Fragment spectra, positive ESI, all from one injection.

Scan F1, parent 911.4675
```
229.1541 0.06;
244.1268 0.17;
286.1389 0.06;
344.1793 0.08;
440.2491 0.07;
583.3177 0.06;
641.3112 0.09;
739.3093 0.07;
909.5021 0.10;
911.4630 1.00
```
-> [M+Na]+ of C46H64N8O10; a weak lead is CCC(C)C(NC(=O)C1CCCN1C(=O)CNC(=O)C1CCCN1C(=O)C(Cc1ccccc1)NC(=O)C1CCCN1C(=O)C(Cc1ccc(O)cc1)NC(=O)C(N)C(C)C)C(=O)O or something close to it. Likely class: Carboxylic acids and derivatives. This ion alone may not settle the call. Estimated probability 0.51. Observed at 4.0 min.

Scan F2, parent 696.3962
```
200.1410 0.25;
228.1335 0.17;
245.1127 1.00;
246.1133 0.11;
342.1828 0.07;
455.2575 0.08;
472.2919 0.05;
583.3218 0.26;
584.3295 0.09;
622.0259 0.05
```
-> No formula scored well. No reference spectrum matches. Observed at 4.4 min.

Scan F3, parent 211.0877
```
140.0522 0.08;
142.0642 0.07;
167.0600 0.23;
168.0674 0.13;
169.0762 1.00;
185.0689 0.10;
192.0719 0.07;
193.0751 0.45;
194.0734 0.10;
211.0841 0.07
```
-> Tentatively 1-acetyl beta carboline, CC(=O)c1nccc2c1[nH]c1ccccc12 (C13H10N2O, [M+H]+). Estimated probability 0.54. Observed at 4.9 min.
Possible structures for C13H10N2O [M+H]+ (probability): 0.54 1-acetyl beta carboline, CC(=O)c1nccc2c1[nH]c1ccccc12; 0.04 1-(9H-pyrido[3,4-b]indol-3-yl)ethanone, CC(=O)c1cc2c(cn1)[nH]c1ccccc12; 0.42 none of these
Peak formulas, by exact mass: m/z 193.0751 C13H9N2+ (H2O lost); m/z 185.0689 C11H9N2O+ (C2H2 lost); m/z 169.0762 C11H9N2+ (C2H2O lost); m/z 167.0600 C11H7N2+ (C2H4O lost); m/z 142.0642 C10H8N+ (C3H3NO lost)

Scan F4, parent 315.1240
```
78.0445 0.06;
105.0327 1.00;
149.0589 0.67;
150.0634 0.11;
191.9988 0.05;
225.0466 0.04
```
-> [M+H]+ of C18H18O5, probably Diethylene glycol dibenzoate, O=C(OCCOCCOC(=O)c1ccccc1)c1ccccc1. Estimated probability 0.82. Observed at 6.2 min.
Possible structures for C18H18O5 [M+H]+ (probability): 0.82 Diethylene glycol dibenzoate, O=C(OCCOCCOC(=O)c1ccccc1)c1ccccc1; 0.18 none of these
Peak formulas, by exact mass: m/z 149.0589 C9H9O2+ (*CCOC(=O)c1ccccc1); m/z 105.0327 C7H5O+ benzoyl

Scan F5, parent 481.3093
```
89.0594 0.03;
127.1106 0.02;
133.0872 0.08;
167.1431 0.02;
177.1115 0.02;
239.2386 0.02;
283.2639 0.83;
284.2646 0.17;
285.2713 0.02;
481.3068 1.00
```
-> Ranked ion formulas (unconfirmed): C27H46O5P+, score 0.14. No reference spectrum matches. Observed at 8.3 min.

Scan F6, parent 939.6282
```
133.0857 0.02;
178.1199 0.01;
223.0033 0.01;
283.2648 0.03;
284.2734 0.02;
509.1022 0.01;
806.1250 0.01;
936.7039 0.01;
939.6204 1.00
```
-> C50H93NaO12P+; most likely C50H93O12P as [M+Na]+. No structure assigned. This ion alone may not settle the call. Estimated probability 0.74. Observed at 8.3 min.
Peak formulas, by exact mass: m/z 939.6204 precursor; m/z 283.2648 C18H35O2+

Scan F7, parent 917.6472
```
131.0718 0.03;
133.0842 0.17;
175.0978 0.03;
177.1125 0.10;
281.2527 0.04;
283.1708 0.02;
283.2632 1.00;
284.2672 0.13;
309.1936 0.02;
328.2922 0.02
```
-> Best ion formula, uncertain: C46H93O17+. This ion alone may not settle the call. Estimated probability 0.73. Observed at 8.3 min.
Peak formulas, by exact mass: m/z 283.2632 C18H35O2+; m/z 177.1125 C8H17O4+; m/z 133.0842 C6H13O3+

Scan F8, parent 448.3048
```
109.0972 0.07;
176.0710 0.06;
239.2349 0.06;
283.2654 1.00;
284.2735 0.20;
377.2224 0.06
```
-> Ranked ion formulas (unconfirmed): C26H42NO5+, score 0.52. If C26H42NO5+: fragment formulas: 283.2654 C18H35O2+, 239.2349 C16H31O+, 176.0710 C10H10NO2+. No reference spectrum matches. Observed at 8.4 min.

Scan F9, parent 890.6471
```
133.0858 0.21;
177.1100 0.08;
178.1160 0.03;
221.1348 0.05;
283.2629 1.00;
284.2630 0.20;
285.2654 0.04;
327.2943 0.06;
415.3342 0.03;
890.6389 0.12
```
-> [M+NH4]+ of C44H88O16; a weak lead is CCCCCCCCCCCCCCCC(=O)OCCOCCOCCOCCOCCOCCOCCOCCOCCOCCOCCOCCOCCOCCO or something close to it. Estimated probability 0.65. Observed at 8.4 min.
Possible structures for C44H88O16 [M+NH4]+ (probability): 0.65 CCCCCCCCCCCCCCCC(=O)OCCOCCOCCOCCOCCOCCOCCOCCOCCOCCOCCOCCOCCOCCO; 0.35 none of these
Peak formulas, by exact mass: m/z 890.6389 precursor; m/z 283.2629 C18H35O2+; m/z 221.1348 C17H17+; m/z 133.0858 C6H13O3+

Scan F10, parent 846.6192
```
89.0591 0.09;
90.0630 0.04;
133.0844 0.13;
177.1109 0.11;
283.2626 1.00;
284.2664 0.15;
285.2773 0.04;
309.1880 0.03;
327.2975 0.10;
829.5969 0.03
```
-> [M+NH4]+ of C42H84O15; probably CCCCCCCCCCCCCCCC(=O)OCCOCCOCCOCCOCCOCCOCCOCCOCCOCCOCCOCCOCCO or a near isomer. Likely class: Fatty Acyls. Estimated probability 0.73. Observed at 8.4 min.
Possible structures for C42H84O15 [M+NH4]+ (probability): 0.73 CCCCCCCCCCCCCCCC(=O)OCCOCCOCCOCCOCCOCCOCCOCCOCCOCCOCCOCCOCCO; 0.27 none of these
Peak formulas, by exact mass: m/z 285.2773 C18H37O2+; m/z 283.2626 C18H35O2+; m/z 177.1109 C8H17O4+; m/z 133.0844 C6H13O3+; m/z 89.0591 C4H9O2+

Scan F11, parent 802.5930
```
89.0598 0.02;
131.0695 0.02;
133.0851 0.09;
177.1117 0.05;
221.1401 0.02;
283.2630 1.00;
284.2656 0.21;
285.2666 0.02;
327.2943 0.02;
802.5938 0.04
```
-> [M+NH4]+ of C40H80O14; probably CCCCCCCCCCCCCCCC(=O)OCCOCCOCCOCCOCCOCCOCCOCCOCCOCCOCCOCCO or a near isomer. Likely class: Fatty Acyls. Estimated probability 0.72. Observed at 8.4 min.
Possible structures for C40H80O14 [M+NH4]+ (probability): 0.72 CCCCCCCCCCCCCCCC(=O)OCCOCCOCCOCCOCCOCCOCCOCCOCCOCCOCCOCCO; 0.28 none of these
Peak formulas, by exact mass: m/z 802.5938 precursor; m/z 283.2630 C18H35O2+; m/z 177.1117 C8H17O4+; m/z 133.0851 C6H13O3+

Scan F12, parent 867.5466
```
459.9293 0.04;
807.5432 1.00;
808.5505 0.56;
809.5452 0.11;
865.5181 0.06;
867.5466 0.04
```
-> Best ion formula, uncertain: C42H84KO15+. This ion alone may not settle the call. Observed at 8.4 min.

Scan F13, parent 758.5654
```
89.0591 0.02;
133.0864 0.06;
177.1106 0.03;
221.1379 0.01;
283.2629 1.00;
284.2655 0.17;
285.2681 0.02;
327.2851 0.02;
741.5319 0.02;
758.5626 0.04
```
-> [M+NH4]+ of C38H76O13; probably CCCCCCCCCCCCCCCC(=O)OCCOCCOCCOCCOCCOCCOCCOCCOCCOCCOCCO or a near isomer. Likely class: Fatty Acyls. Estimated probability 0.72. Observed at 8.5 min.
Possible structures for C38H76O13 [M+NH4]+ (probability): 0.72 CCCCCCCCCCCCCCCC(=O)OCCOCCOCCOCCOCCOCCOCCOCCOCCOCCOCCO; 0.28 none of these
Peak formulas, by exact mass: m/z 758.5626 precursor; m/z 283.2629 C18H35O2+; m/z 133.0864 C6H13O3+

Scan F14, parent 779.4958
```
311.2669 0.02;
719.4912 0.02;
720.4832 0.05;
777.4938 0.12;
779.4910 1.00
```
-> Best ion formula, uncertain: C38H76KO13+. This ion alone may not settle the call. Observed at 8.5 min.

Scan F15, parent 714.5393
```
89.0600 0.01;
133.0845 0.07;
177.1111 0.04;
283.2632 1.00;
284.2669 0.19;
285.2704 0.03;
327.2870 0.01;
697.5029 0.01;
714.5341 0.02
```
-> [M+NH4]+ of C36H72O12; probably CCCCCCCCCCCCCCCC(=O)OCCOCCOCCOCCOCCOCCOCCOCCOCCOCCO or a near isomer. Likely class: Fatty Acyls. Estimated probability 0.74. Observed at 8.5 min.
Possible structures for C36H72O12 [M+NH4]+ (probability): 0.74 CCCCCCCCCCCCCCCC(=O)OCCOCCOCCOCCOCCOCCOCCOCCOCCOCCO; 0.26 none of these
Peak formulas, by exact mass: m/z 714.5341 precursor; m/z 283.2632 C18H35O2+; m/z 177.1111 C8H17O4+; m/z 133.0845 C6H13O3+

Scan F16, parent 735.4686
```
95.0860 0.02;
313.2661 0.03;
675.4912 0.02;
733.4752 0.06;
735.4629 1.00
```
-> Composition C36H72KO12+; not identified further. This ion alone may not settle the call. Observed at 8.5 min.

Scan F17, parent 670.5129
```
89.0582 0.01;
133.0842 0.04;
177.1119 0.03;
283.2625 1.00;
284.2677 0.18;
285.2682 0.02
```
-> [M+NH4]+ of C34H68O11; probably CCCCCCCCCCCCCCCC(=O)OCCOCCOCCOCCOCCOCCOCCOCCOCCO or a near isomer. Likely class: Fatty Acyls. Estimated probability 0.71. Observed at 8.5 min.
Possible structures for C34H68O11 [M+NH4]+ (probability): 0.71 CCCCCCCCCCCCCCCC(=O)OCCOCCOCCOCCOCCOCCOCCOCCOCCO; 0.29 none of these
Peak formulas, by exact mass: m/z 283.2625 C18H35O2+

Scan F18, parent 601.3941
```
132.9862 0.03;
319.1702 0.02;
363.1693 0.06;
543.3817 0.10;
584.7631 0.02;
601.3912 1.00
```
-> [M+Na]+ of C30H58O10; a weak lead is CCCCCCCCCCCCCCCC(=O)OCCOCCOCCOCCOCCOCCOCC(=O)O or something close to it. A better scan would help confirm this. Estimated probability 0.68. Observed at 8.6 min.
Possible structures for C30H58O10 [M+Na]+ (probability): 0.68 CCCCCCCCCCCCCCCC(=O)OCCOCCOCCOCCOCCOCCOCC(=O)O; 0.32 none of these
Peak formulas, by exact mass: m/z 601.3912 precursor; m/z 543.3817 C28H56NaO8+ (C2H2O2 lost); m/z 363.1693 C16H27O9+

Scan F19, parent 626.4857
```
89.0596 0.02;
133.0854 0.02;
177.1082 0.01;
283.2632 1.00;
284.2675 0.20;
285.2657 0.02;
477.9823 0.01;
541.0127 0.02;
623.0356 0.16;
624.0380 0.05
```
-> [M+NH4]+ of C32H64O10; a weak lead is CCCCCCCCCCCCCCCC(=O)OCCOCCOCCOCCOCCOCCOCCOCCO or something close to it. Likely class: Fatty Acyls. Estimated probability 0.70. Observed at 8.6 min.
Possible structures for C32H64O10 [M+NH4]+ (probability): 0.70 CCCCCCCCCCCCCCCC(=O)OCCOCCOCCOCCOCCOCCOCCOCCO; 0.30 none of these
Peak formulas, by exact mass: m/z 283.2632 C18H35O2+

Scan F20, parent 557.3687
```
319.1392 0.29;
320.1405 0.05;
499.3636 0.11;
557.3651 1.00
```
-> [M+Na]+ of C28H54O9; probably CCCCCCCCCCCCCCCC(=O)OCCOCCOCCOCCOCCOCC(=O)O or a near isomer. Estimated probability 0.74. Observed at 8.6 min.
Possible structures for C28H54O9 [M+Na]+ (probability): 0.74 CCCCCCCCCCCCCCCC(=O)OCCOCCOCCOCCOCCOCC(=O)O; 0.26 none of these

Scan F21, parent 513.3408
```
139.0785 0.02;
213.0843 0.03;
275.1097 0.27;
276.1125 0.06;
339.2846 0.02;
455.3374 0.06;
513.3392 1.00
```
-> [M+Na]+ of C26H50O8; probably CCCCCCCCCCCCCCCC(=O)OCCOCCOCCOCCOCC(=O)O or a near isomer. Likely class: Carboxylic acids and derivatives. Estimated probability 0.76. Observed at 8.6 min.
Possible structures for C26H50O8 [M+Na]+ (probability): 0.76 CCCCCCCCCCCCCCCC(=O)OCCOCCOCCOCCOCC(=O)O; 0.24 none of these
Peak formulas, by exact mass: m/z 513.3392 precursor; m/z 339.2846 C19H40NaO3+

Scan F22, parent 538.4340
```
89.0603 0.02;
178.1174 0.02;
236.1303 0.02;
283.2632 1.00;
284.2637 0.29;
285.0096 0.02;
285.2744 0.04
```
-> [M+NH4]+ of C28H56O8; probably CCCCCCCCCCCCCCCC(=O)OCCOCCOCCOCCOCCOCCO or a near isomer. Likely class: Fatty Acyls. Estimated probability 0.72. Observed at 8.7 min.
Possible structures for C28H56O8 [M+NH4]+ (probability): 0.72 CCCCCCCCCCCCCCCC(=O)OCCOCCOCCOCCOCCOCCO; 0.28 none of these
Peak formulas, by exact mass: m/z 283.2632 C18H35O2+

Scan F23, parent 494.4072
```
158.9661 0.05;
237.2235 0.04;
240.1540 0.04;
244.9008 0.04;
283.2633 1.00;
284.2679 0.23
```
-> Composition C26H56NO7+; not identified further. Much of the strong signal is not assigned to this ion. Observed at 8.7 min.

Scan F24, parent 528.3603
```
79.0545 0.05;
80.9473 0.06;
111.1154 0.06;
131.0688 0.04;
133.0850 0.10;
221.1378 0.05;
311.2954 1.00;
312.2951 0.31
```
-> By mass alone: 111.1154 C8H15+. Ranked ion formulas (unconfirmed): C25H56NO6P2+, score 0.13. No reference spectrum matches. Observed at 9.0 min.

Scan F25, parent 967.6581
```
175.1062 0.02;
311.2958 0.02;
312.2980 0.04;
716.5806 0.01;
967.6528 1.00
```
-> Best ion formula, uncertain: C48H96NaO17+. This ion alone may not settle the call. Observed at 9.0 min.

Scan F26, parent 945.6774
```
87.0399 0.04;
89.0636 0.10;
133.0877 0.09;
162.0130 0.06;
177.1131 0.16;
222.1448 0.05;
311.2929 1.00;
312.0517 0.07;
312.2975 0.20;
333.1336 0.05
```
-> Best ion formula, uncertain: C48H97O17+. Estimated probability 0.80. Observed at 9.1 min.
Peak formulas, by exact mass: m/z 333.1336 C18H21O6+; m/z 311.2929 C20H39O2+; m/z 177.1131 C8H17O4+; m/z 133.0877 C6H13O3+

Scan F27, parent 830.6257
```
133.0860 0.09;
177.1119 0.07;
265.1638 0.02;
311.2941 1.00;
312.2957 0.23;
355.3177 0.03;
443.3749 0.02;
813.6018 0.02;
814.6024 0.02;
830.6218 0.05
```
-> [M+NH4]+ of C42H84O14; probably CCCCCCCCCCCCCCCCCC(=O)OCCOCCOCCOCCOCCOCCOCCOCCOCCOCCOCCOCCO or a near isomer. Likely class: Fatty Acyls. Estimated probability 0.71. Observed at 9.2 min.
Possible structures for C42H84O14 [M+NH4]+ (probability): 0.71 CCCCCCCCCCCCCCCCCC(=O)OCCOCCOCCOCCOCCOCCOCCOCCOCCOCCOCCOCCO; 0.29 none of these
Peak formulas, by exact mass: m/z 830.6218 precursor; m/z 311.2941 C20H39O2+; m/z 177.1119 C8H17O4+; m/z 133.0860 C6H13O3+

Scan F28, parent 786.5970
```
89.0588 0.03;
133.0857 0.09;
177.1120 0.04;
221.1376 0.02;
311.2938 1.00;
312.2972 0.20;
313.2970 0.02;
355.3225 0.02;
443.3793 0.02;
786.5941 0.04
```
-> [M+NH4]+ of C40H80O13; a weak lead is CCCCCCCCCCCCCCCCCC(=O)OCCOCCOCCOCCOCCOCCOCCOCCOCCOCCOCCO or something close to it. Likely class: Fatty Acyls. Estimated probability 0.68. Observed at 9.2 min.
Possible structures for C40H80O13 [M+NH4]+ (probability): 0.68 CCCCCCCCCCCCCCCCCC(=O)OCCOCCOCCOCCOCCOCCOCCOCCOCCOCCOCCO; 0.32 none of these
Peak formulas, by exact mass: m/z 786.5941 precursor; m/z 311.2938 C20H39O2+; m/z 177.1120 C8H17O4+; m/z 133.0857 C6H13O3+

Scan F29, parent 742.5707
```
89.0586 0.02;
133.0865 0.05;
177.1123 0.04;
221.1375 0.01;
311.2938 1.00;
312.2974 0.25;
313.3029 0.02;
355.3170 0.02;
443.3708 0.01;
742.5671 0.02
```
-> [M+NH4]+ of C38H76O12; a weak lead is CCCCCCCCCCCCCCCCCC(=O)OCCOCCOCCOCCOCCOCCOCCOCCOCCOCCO or something close to it. Likely class: Fatty Acyls. Estimated probability 0.69. Observed at 9.2 min.
Possible structures for C38H76O12 [M+NH4]+ (probability): 0.69 CCCCCCCCCCCCCCCCCC(=O)OCCOCCOCCOCCOCCOCCOCCOCCOCCOCCO; 0.31 none of these
Peak formulas, by exact mass: m/z 742.5671 precursor; m/z 311.2938 C20H39O2+; m/z 177.1123 C8H17O4+; m/z 133.0865 C6H13O3+

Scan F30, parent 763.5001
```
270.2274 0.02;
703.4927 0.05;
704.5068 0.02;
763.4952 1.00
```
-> Composition C38H76KO12+; not identified further. This ion alone may not settle the call. Observed at 9.2 min.

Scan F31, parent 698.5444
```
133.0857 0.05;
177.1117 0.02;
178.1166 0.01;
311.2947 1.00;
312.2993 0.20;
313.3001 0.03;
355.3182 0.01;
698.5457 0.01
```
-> [M+NH4]+ of C36H72O11; a weak lead is CCCCCCCCCCCCCCCCCC(=O)OCCOCCOCCOCCOCCOCCOCCOCCOCCO or something close to it. Likely class: Fatty Acyls. Estimated probability 0.70. Observed at 9.3 min.
Possible structures for C36H72O11 [M+NH4]+ (probability): 0.70 CCCCCCCCCCCCCCCCCC(=O)OCCOCCOCCOCCOCCOCCOCCOCCOCCO; 0.30 none of these
Peak formulas, by exact mass: m/z 698.5457 precursor; m/z 311.2947 C20H39O2+; m/z 133.0857 C6H13O3+

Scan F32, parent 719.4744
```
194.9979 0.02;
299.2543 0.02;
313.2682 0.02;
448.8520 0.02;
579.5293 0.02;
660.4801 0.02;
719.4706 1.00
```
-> Best ion formula, uncertain: C36H72KO11+. This ion alone may not settle the call. Observed at 9.3 min.

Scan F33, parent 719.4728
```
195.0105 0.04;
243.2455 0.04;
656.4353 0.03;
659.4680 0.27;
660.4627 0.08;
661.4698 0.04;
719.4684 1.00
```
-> Best ion formula, uncertain: C36H72KO11+. This ion alone may not settle the call. Observed at 9.3 min.

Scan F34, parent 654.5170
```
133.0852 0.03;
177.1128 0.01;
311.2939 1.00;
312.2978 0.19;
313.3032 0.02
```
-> [M+NH4]+ of C34H68O10; probably CCCCCCCCCCCCCCCCCC(=O)OCCOCCOCCOCCOCCOCCOCCOCCO or a near isomer. Likely class: Fatty Acyls. Estimated probability 0.74. Observed at 9.3 min.
Possible structures for C34H68O10 [M+NH4]+ (probability): 0.74 CCCCCCCCCCCCCCCCCC(=O)OCCOCCOCCOCCOCCOCCOCCOCCO; 0.26 none of these
Peak formulas, by exact mass: m/z 311.2939 C20H39O2+

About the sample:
Mass spectrometer: maXis
Treatment: Chenodeoxycholic acid
Setting: bioreactor
Time: 0 h
Data set: Bile Acid Bioreactor Samples
